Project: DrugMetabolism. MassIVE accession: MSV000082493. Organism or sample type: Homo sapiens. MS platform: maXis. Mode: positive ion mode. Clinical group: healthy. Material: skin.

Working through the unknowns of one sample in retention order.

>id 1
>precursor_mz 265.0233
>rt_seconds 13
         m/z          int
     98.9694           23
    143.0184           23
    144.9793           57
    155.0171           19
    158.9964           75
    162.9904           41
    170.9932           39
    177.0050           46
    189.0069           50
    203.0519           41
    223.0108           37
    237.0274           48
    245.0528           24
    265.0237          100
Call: Losses from the precursor: CO to 237.0274, C2H2O to 223.0108. Formula: undetermined. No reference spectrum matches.

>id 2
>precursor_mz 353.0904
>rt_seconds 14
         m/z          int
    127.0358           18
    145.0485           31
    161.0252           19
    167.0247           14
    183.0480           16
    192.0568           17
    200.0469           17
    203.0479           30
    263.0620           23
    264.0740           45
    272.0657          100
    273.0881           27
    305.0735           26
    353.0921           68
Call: Ranked ion formulas (unconfirmed): C14H17N4O5S+ (94% of fragment height). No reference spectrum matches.

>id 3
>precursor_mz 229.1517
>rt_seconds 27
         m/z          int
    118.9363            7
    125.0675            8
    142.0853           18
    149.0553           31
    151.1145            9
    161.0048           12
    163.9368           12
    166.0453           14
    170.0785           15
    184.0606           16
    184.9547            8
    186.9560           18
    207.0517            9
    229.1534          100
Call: Losses from the precursor: C3H9N to 170.0785. Formula: undetermined. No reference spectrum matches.

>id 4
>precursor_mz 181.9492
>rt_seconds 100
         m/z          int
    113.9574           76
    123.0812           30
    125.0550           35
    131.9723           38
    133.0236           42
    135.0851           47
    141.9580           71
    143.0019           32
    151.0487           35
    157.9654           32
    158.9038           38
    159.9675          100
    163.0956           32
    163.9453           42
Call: Reads as inorganic or metal-containing ion. This scan alone may not settle the call. (p = 0.74)

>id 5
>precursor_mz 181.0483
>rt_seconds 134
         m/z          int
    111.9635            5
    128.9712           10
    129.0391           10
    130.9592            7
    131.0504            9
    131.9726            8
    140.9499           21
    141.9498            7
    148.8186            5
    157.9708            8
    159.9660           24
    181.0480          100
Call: Ion formula probably C9H9O4+. Possibly formed in the source.

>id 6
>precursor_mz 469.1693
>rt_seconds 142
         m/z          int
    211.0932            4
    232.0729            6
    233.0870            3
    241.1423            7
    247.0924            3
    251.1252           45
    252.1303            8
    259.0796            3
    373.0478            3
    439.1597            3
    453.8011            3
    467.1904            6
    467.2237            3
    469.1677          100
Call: Ion formula probably C22H29O11+. Another ion of the same compound would help confirm this. (p = 0.51)

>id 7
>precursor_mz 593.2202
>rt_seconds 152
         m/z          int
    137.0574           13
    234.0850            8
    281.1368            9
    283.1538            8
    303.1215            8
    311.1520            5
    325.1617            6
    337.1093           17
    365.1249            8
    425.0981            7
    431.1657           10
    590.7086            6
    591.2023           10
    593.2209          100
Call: Losses from the precursor: C6H10O5 to 431.1657. Ranked ion formulas (unconfirmed): C24H37N2O15+ (95% of fragment height). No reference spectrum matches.

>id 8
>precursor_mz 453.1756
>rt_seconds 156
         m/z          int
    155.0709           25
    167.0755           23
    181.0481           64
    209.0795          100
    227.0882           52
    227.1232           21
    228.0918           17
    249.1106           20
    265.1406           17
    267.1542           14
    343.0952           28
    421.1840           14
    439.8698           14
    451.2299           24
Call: Ion formula probably C22H29O10+. (p = 0.58)
